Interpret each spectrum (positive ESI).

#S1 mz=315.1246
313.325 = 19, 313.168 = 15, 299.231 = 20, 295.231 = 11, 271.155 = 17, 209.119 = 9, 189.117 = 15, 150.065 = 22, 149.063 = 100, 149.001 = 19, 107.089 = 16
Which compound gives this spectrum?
Ion formula probably C18H19O5+. This scan alone may not settle the call. Much of the strong signal is not assigned to this ion. Elutes at 8.8 min.

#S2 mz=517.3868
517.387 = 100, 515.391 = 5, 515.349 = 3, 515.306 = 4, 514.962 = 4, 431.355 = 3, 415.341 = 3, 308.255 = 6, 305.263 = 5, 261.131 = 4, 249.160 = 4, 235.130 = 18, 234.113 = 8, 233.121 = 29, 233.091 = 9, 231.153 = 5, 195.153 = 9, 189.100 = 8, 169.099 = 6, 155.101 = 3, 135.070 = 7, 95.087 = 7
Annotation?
Ion formula C30H54NaO5+; adduct and structure open. This scan alone may not settle the call. Elutes at 8.8 min.

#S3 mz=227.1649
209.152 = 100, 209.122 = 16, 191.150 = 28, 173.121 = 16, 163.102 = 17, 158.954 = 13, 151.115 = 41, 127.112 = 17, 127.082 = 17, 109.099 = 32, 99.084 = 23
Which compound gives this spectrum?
Ion formula probably C13H23O3+. Much of the strong signal is not assigned to this ion. Elutes at 8.8 min.

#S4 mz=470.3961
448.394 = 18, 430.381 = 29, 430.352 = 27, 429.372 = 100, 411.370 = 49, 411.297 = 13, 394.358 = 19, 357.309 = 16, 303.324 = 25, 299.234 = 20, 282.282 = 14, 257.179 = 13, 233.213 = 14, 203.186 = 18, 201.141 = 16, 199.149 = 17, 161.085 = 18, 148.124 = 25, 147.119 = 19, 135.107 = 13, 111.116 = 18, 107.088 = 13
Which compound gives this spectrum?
Fragments with one fitting formula: 111.116 C8H15+. Elutes at 8.8 min.

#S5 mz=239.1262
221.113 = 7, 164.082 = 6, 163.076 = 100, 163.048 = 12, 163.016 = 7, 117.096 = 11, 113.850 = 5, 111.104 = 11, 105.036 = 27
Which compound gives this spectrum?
Likely formula C13H18O4 ([M+H]+, ion C13H19O4+). Likely class: Benzene and substituted derivatives. This scan alone may not settle the call. Confidence 0.93. Elutes at 8.9 min.
Peaks:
- 163.076: C10H11O2+ (loss of C3H8O2)
Structure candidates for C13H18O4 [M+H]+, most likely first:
- 0.17 1-(2-hydroxypropoxy)propan-2-yl benzoate, CC(O)COCC(C)OC(=O)c1ccccc1
- 0.08 1-(1-hydroxypropan-2-yloxy)propan-2-yl benzoate, CC(CO)OCC(C)OC(=O)c1ccccc1
- 0.08 2-(2-hydroxypropoxy)propyl benzoate, CC(O)COC(C)COC(=O)c1ccccc1
- 0.05 3-(3-hydroxypropoxy)propyl benzoate, O=C(OCCCOCCCO)c1ccccc1
- 0.04 2-(1-hydroxypropan-2-yloxy)propyl benzoate, CC(CO)OC(C)COC(=O)c1ccccc1
- 0.58 not listed

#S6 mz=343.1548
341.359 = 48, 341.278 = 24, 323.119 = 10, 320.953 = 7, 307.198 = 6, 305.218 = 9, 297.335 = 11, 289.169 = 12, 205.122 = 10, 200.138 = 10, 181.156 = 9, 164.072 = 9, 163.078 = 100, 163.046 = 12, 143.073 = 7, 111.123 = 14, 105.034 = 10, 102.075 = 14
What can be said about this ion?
Ion formula probably C20H23O5+. Much of the strong signal is not assigned to this ion. Elutes at 8.9 min.

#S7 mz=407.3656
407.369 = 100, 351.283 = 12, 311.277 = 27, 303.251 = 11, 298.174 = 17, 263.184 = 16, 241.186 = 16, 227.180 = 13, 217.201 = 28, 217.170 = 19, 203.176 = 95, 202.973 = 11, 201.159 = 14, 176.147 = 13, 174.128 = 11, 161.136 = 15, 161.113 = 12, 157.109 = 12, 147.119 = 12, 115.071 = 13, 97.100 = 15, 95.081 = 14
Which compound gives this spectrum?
Ion formula probably C30H47+. This scan alone may not settle the call. Much of the strong signal is not assigned to this ion. Elutes at 8.9 min.

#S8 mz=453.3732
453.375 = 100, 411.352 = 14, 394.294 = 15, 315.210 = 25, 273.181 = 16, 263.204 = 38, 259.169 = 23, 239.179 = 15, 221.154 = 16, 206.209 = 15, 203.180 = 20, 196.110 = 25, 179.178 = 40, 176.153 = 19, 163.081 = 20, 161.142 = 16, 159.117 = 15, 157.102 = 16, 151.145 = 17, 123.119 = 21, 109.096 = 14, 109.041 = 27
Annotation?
Ion formula C31H49O2+; adduct and structure open. This scan alone may not settle the call. Much of the strong signal is not assigned to this ion. Elutes at 9.0 min.

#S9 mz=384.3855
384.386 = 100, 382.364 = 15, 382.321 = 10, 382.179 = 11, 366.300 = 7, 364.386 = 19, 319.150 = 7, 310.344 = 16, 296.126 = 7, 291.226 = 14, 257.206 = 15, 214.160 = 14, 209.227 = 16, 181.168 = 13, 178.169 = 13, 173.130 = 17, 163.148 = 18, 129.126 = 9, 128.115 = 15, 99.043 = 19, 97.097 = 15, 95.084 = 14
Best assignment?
Ion formula probably C24H50NO2+. This scan alone may not settle the call. Elutes at 9.0 min.

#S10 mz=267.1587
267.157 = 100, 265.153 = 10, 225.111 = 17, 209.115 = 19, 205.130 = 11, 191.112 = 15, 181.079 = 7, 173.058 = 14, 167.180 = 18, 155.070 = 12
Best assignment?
Ion formula probably C13H24NaO4+. This scan alone may not settle the call. Confidence 0.67. Elutes at 9.0 min.
Peaks:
- 155.070: C8H11O3+
- 209.115: C10H18NaO3+ (loss of C3H6O)
- 225.111: C10H18NaO4+ (loss of C3H6)
Structure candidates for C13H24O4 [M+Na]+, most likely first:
- 0.30 7-Megastigmene-3,5,6,9-tetraol, CC(O)C=CC1(O)C(C)(C)CC(O)CC1(C)O
- 0.70 not listed

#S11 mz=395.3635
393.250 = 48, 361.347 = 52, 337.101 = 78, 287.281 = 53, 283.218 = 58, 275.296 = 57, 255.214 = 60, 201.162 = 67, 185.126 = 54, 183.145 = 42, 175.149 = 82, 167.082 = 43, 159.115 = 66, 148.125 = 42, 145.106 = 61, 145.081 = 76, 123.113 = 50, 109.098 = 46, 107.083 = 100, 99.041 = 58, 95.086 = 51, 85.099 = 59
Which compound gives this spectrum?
Ion formula probably C29H47+. This scan alone may not settle the call. Much of the strong signal is not assigned to this ion. Elutes at 9.0 min.

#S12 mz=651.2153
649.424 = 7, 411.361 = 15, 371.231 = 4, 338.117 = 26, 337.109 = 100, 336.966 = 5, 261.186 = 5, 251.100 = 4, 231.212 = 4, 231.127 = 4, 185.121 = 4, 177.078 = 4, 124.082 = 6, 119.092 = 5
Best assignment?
Ion formula C36H36NaO10+; adduct and structure open. This scan alone may not settle the call. Confidence 0.94. Elutes at 9.1 min.
Peaks:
- 177.078: C7H13O5+
- 231.212: C17H27+
- 261.186: C17H25O2+

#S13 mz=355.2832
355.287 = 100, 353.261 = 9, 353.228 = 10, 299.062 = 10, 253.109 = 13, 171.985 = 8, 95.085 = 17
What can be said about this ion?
Ion formula probably C21H39O4+. Elutes at 9.1 min.

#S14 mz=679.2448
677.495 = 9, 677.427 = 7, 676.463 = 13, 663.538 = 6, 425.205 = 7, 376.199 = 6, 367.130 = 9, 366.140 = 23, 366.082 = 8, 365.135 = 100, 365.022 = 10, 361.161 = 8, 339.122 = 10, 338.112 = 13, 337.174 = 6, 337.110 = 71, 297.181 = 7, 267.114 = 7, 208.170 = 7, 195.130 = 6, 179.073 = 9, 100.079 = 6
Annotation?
Ion formula probably C35H35N8O5S+. Confidence 0.57. Elutes at 9.1 min.
Peaks:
- 179.073: C7H15O3S+
- 208.170: C13H22NO+
Structure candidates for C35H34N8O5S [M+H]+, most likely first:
- 0.20 [C-]#[N+]C(=Cc1cc2c(s1)-c1ccc(N(C)CCOC(=O)NCc3ccc(COc4nc(N)nc5nc[nH]c45)cc3)cc1C2(C)C)C(=O)OC
- 0.06 COC(=O)C(C#N)=Cc1cc2c(s1)-c1ccc(N(C)CCOC(=O)NCc3ccc(COc4nc(N)nc5nc[nH]c45)cc3)cc1C2(C)C
- 0.74 not listed

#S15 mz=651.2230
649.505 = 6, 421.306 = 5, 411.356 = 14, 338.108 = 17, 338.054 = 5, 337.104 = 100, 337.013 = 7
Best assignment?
Ion formula C36H36NaO10+; adduct and structure open. This scan alone may not settle the call. Confidence 0.93. Elutes at 9.1 min.

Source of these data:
Species: Homo sapiens
Instrument: maXis
Treatment: decomposition of donor body outdoors
Clinical group: deceased
Extract: 80% methanol
Method: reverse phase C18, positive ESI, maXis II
Material: skin swab
Project: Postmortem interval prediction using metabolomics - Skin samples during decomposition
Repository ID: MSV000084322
